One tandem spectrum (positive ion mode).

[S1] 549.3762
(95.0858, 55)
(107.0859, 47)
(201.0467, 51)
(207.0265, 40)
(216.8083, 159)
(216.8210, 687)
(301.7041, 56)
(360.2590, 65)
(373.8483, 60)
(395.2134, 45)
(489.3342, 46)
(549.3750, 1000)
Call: Best ion formula, uncertain: C30H54NaO7+. This ion alone may not settle the call. Retention 709 s.

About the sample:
Source given for the study: environmental samples
Material: algae extract 15% in marine DOM
Extract: PPL solid-phase extraction
Method: laboratory 8
Dataset: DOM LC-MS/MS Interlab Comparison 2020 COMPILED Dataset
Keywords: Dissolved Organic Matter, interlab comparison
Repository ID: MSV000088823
